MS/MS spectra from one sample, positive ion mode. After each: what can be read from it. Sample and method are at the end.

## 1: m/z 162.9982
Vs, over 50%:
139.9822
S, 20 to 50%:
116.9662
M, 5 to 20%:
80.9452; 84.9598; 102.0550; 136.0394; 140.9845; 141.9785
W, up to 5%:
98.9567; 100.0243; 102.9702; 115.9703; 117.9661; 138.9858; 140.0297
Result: Reads as inorganic or metal-containing ion. Estimated probability 0.80. It comes off at 0.6 min.

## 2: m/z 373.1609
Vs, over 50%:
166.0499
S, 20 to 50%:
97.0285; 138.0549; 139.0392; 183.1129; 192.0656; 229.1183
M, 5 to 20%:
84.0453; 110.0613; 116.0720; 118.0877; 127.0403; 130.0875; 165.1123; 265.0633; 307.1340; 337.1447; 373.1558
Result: Likely formula C16H26N2O9 ([M+H-H2O]+, ion C16H25N2O8+). This scan alone may not settle the call. Estimated probability 0.71. It comes off at 0.6 min.
Peak formulas, by exact mass: 229.1183 = C10H17N2O4+ (loss of C6H8O4) | 192.0656 = C10H10NO3+ (loss of C6H15NO5) | 183.1129 = C9H15N2O2+ (loss of C7H10O6) | 166.0499 = C8H8NO3+ | 165.1123 = C7H17O4+ | 139.0392 = C7H7O3+ | 138.0549 = C7H8NO2+ | 97.0285 = C5H5O2+ | 84.0453 = C4H6NO+
Structure candidates for C16H26N2O9 [M+H-H2O]+, most likely first: CC(C)C(NC(=O)C1CCC(=O)N1CC1(O)OC(CO)C(O)C1O)C(=O)O (in silico) (0.10) | not listed (0.90)

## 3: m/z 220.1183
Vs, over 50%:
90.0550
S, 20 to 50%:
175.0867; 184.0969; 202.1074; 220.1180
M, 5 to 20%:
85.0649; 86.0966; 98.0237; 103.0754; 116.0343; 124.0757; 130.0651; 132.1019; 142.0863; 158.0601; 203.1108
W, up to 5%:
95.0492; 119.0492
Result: [M+H]+ of C9H17NO5, probably pantothenic acid, CC(C)(CO)C(O)C(=O)NCCC(=O)O. Estimated probability 0.88. It comes off at 0.6 min.
Peak formulas, by exact mass: 220.1180 = precursor | 202.1074 = C9H16NO4+ (loss of H2O) | 184.0969 = C9H14NO3+ (loss of 2 H2O) | 142.0863 = C7H12NO2+ (loss of C2H6O3) | 132.1019 = C6H14NO2+ (loss of C3H4O3) | 130.0651 = C9H8N+ (loss of H10O5) | 124.0757 = C7H10NO+ (loss of C2H8O4) | 119.0492 = C8H7O+ (loss of CH11NO4) | 116.0343 = C4H6NO3+ (piece *C(=O)NCCC(=O)O) | 103.0754 = C5H11O2+ (piece *C(O)C(C)(C)CO) | 98.0237 = C4H4NO2+ (loss of C5H14O3) | 95.0492 = C6H7O+ (loss of C3H11NO4) | 90.0550 = C3H8NO2+ (loss of C6H10O3) | 86.0966 = C5H12N+ (loss of C4H6O5) | 85.0649 = C5H9O+ (loss of C4H9NO4)
Structure candidates for C9H17NO5 [M+H]+, most likely first: pantothenic acid, CC(C)(CO)C(O)C(=O)NCCC(=O)O (0.88) | not listed (0.12)

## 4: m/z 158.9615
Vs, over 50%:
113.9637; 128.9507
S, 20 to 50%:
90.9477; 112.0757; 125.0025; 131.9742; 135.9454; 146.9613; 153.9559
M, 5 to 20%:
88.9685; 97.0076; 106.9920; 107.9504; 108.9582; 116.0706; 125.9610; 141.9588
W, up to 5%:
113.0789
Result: Reads as inorganic or metal-containing ion. Estimated probability 0.80. It comes off at 0.6 min.

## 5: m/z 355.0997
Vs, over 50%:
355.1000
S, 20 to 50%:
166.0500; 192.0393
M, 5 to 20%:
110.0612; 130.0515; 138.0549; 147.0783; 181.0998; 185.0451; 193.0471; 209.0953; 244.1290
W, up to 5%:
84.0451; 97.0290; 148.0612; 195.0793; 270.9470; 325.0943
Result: Likely formula C14H20O9 ([M+Na]+, ion C14H20NaO9+). It comes off at 0.6 min.

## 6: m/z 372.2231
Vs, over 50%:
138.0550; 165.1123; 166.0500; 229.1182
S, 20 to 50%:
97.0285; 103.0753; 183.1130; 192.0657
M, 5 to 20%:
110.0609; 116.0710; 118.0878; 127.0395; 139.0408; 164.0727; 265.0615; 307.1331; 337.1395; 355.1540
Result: Small ions: 138.0550 C7H8NO2+, 127.0395 C6H7O3+, 116.0710 C5H10NO2+, 103.0753 C5H11O2+, 97.0285 C5H5O2+. No formula scored well. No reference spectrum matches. It comes off at 0.6 min.

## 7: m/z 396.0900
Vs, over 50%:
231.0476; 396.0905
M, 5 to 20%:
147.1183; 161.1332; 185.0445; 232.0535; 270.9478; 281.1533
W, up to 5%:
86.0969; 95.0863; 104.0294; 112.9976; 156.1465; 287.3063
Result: Best ion formula, uncertain: C15H19NNaO10+. Estimated probability 0.84. It comes off at 0.6 min.
Peak formulas, by exact mass: 396.0905 = precursor | 231.0476 = C7H12NaO7+ (loss of C8H7NO3) | 185.0445 = C8H9O5+ | 161.1332 = C12H17+ | 95.0863 = C7H11+
Structure candidates for C15H19NO10 [M+Na]+, most likely first: DIMBOA + O-Hex, COc1ccc2c(c1)OC(OC1OC(CO)C(O)C(O)C1O)C(=O)N2O (0.34) | not listed (0.66)

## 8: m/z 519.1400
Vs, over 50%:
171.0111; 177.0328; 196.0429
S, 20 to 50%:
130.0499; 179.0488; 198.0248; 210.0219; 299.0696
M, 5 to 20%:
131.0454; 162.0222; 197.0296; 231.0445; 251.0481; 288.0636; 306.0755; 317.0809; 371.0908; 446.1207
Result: Likely formula C19H26N4O11S ([M+H]+, ion C19H27N4O11S+). Estimated probability 0.81. It comes off at 0.6 min.
Peak formulas, by exact mass: 371.0908 = C15H19N2O7S+ (loss of C4H8N2O4) | 317.0809 = C12H17N2O6S+ | 299.0696 = C12H15N2O5S+ | 210.0219 = C9H8NO3S+ | 198.0248 = C4H8NO8+ | 197.0296 = C5H9O8+ | 196.0429 = C9H10NO2S+ | 171.0111 = C7H7O3S+ | 162.0222 = C5H8NO3S+ | 131.0454 = C4H7N2O3+ | 130.0499 = C5H8NO3+

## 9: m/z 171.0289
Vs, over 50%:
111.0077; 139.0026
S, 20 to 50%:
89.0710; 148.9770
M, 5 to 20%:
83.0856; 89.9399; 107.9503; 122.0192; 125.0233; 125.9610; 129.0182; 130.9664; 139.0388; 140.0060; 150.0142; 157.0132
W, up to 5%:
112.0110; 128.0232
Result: Likely formula C7H6O5 ([M+H]+, ion C7H7O5+). Estimated probability 0.83. It comes off at 0.6 min.
Peak formulas, by exact mass: 157.0132 = C6H5O5+ (loss of CH2) | 129.0182 = C5H5O4+ (loss of C2H2O) | 125.0233 = C6H5O3+ (loss of CH2O2) | 111.0077 = C5H3O3+ (loss of C2H4O2)
Structure candidates for C7H6O5 [M+H]+, most likely first: methyl 2-(2,5-dioxofuran-3-yl)acetate, COC(=O)CC1=CC(=O)OC1=O (0.35) | not listed (0.65)

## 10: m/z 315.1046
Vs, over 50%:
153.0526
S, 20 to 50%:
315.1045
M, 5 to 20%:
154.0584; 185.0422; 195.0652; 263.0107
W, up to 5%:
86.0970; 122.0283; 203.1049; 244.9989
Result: Likely formula C12H20O8 ([M+Na]+, ion C12H20NaO8+). This scan alone may not settle the call. Estimated probability 0.71. It comes off at 0.6 min.
Peak formulas, by exact mass: 315.1045 = precursor | 203.1049 = C11H16NaO2+ (loss of CH4O6) | 195.0652 = C10H11O4+ (loss of C2H9NaO4) | 185.0422 = C6H10NaO5+ (loss of C6H10O3) | 153.0526 = C6H10NaO3+ (loss of C6H10O5)

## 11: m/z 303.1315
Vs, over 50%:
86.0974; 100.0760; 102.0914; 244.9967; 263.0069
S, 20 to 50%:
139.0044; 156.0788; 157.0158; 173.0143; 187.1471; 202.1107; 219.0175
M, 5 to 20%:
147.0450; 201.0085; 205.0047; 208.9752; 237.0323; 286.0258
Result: Best ion formula, uncertain: C14H20N2NaO4+. Another ion of the same compound would help confirm this. It comes off at 0.6 min.

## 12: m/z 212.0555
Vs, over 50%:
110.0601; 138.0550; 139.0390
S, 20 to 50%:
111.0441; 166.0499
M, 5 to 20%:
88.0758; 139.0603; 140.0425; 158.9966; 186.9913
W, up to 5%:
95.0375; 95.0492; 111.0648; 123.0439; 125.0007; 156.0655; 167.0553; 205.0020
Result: [M+H]+ of C9H9NO5, probably DIMBOA, COc1ccc2c(c1)OC(O)C(=O)N2O. Estimated probability 0.74. It comes off at 0.6 min.
Peak formulas, by exact mass: 166.0499 = C8H8NO3+ (loss of CH2O2) | 156.0655 = C7H10NO3+ (loss of C2O2) | 139.0390 = C7H7O3+ (loss of C2H3NO2) | 138.0550 = C7H8NO2+ (loss of C2H2O3) | 111.0441 = C6H7O2+ (loss of C3H3NO3) | 110.0601 = C6H8NO+ (loss of C3H2O4)
Structure candidates for C9H9NO5 [M+H]+, most likely first: DIMBOA, COc1ccc2c(c1)OC(O)C(=O)N2O (0.74) | 2,5-dihydroxy-7-methoxy-4H-1,4-benzoxazin-3-one, COc1cc(O)c2c(c1)OC(O)C(=O)N2 (0.03) | not listed (0.23)

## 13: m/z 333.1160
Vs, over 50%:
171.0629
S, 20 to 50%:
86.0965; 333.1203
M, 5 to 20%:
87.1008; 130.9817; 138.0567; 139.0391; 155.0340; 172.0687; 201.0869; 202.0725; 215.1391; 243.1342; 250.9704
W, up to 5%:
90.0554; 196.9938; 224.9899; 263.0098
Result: Losses from the precursor: C6H10O5 to 171.0629. Small ions: 139.0391 C7H7O3+, 86.0965 C5H12N+. Commonly read as 86.0965 (leucine or isoleucine immonium), though other structures fit. No formula scored well. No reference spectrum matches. It comes off at 0.6 min.

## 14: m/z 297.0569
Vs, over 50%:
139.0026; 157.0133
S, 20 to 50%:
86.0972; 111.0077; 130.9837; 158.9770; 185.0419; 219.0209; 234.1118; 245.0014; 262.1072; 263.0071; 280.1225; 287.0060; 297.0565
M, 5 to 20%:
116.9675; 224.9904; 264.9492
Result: Small ions: 111.0077 C5H3O3+, 86.0972 C5H12N+. Commonly read as 86.0972 (leucine or isoleucine immonium), though other structures fit. No formula scored well. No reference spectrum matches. It comes off at 0.6 min.

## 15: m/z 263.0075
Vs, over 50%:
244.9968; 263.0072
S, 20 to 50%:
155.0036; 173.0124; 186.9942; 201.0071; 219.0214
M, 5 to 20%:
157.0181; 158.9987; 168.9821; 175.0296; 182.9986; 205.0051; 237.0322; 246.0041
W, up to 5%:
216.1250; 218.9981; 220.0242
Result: Reads as iron adduct ion (FeC5H11N4O5+). Estimated probability 0.83. It comes off at 0.6 min.

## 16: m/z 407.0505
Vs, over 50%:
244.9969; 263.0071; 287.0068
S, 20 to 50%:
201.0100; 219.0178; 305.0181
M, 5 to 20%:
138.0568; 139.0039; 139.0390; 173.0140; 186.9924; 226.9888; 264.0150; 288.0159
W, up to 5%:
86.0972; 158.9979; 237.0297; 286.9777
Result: Losses from the precursor: C6H10O5 to 244.9969. Small ions: 139.0390 C7H7O3+. Candidate ion formulas, none certain: C12H15N4O10S+ 0.48. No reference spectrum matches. It comes off at 0.6 min.

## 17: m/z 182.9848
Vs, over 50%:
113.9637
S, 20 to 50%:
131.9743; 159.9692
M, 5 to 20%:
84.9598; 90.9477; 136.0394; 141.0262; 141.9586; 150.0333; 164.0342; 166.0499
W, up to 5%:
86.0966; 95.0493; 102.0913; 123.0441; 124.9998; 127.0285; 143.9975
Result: Reads as inorganic or metal-containing ion. Estimated probability 0.80. It comes off at 0.6 min.

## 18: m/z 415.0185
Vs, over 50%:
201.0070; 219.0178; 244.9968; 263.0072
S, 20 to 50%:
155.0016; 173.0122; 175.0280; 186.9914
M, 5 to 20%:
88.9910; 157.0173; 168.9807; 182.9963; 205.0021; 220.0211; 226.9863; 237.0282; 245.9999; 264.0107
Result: Reads as metal adduct ion. Estimated probability 0.69. It comes off at 0.7 min.

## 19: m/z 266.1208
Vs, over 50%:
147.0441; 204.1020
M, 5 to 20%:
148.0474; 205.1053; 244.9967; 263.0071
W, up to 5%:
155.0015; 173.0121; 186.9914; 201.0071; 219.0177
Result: Likely formula C14H20NO2S ([M]+, ion C14H20NO2S+). Estimated probability 0.86. It comes off at 0.7 min.
Peak formulas, by exact mass: 204.1020 = C12H14NO2+ (loss of C2H6S) | 147.0441 = C9H7O2+ (loss of C5H13NS)
Structure candidates for C14H20NO2S [M]+, most likely first: C[S+](C)CCCNC(=O)C=Cc1ccc(O)cc1 (in silico) (0.24) | not listed (0.76)

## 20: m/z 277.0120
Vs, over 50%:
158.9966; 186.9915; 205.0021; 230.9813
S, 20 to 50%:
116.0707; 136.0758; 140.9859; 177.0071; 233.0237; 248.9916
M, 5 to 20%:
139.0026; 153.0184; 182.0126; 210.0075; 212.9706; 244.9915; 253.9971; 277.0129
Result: No formula scored well. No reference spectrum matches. It comes off at 0.7 min.

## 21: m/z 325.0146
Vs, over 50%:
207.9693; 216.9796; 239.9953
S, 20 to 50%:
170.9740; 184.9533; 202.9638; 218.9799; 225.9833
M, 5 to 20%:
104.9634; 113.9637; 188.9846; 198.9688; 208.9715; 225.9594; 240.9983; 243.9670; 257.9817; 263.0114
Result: Reads as inorganic or metal-containing ion. Estimated probability 0.80. It comes off at 0.7 min.

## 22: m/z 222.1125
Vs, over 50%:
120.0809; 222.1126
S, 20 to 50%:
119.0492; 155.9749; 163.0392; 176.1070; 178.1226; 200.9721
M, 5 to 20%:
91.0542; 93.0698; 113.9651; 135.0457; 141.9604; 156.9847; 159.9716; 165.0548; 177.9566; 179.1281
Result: Likely formula C12H15NO3 ([M+H]+, ion C12H16NO3+). Estimated probability 0.90. It comes off at 0.7 min.
Peak formulas, by exact mass: 222.1126 = precursor | 178.1226 = C11H16NO+ (loss of CO2) | 176.1070 = C11H14NO+ (loss of CH2O2) | 165.0548 = C9H9O3+ (loss of C3H7N) | 163.0392 = C9H7O3+ (loss of C3H9N) | 120.0809 = C8H10N+ (loss of C4H6O3) | 119.0492 = C8H7O+ (loss of C4H9NO2) | 93.0698 = C7H9+ (loss of C5H7NO3) | 91.0542 = C7H7+ (loss of C5H9NO3)

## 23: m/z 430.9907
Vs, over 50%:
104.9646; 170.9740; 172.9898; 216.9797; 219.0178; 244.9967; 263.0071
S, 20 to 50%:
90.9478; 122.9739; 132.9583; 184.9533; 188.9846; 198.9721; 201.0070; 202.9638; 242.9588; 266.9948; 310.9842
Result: Candidate ion formulas, none certain: C9H12N4O12PS+ 0.10. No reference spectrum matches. It comes off at 0.7 min.

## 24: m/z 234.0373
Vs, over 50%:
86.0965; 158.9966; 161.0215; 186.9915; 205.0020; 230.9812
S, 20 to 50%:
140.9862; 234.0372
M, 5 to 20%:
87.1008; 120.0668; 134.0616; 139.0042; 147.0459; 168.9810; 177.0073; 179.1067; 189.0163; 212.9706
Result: Ion formula C9H9NNaO5+; adduct and structure open. Another ion of the same compound would help confirm this. Some main peaks are unassigned, so the spectrum may be mixed. It comes off at 0.7 min.

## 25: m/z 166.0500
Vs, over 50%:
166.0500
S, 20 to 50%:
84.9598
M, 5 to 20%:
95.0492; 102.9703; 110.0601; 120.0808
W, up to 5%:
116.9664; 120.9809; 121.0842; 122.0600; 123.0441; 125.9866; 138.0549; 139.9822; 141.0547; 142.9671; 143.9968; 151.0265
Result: Ion formula C8H8NO3+; adduct and structure open. This scan alone may not settle the call. It comes off at 0.7 min.

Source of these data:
Organism or sample type: Zea mays
Acquired on: Q-Exactive
Preparation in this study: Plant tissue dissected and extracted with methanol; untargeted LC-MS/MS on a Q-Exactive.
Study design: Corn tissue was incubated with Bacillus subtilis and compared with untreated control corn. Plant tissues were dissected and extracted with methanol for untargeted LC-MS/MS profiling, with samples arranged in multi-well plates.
Treatment: untreated control
Extract: methanol
Material: corn plant tissue
Dataset: Corn-Bacillus Interaction V
MassIVE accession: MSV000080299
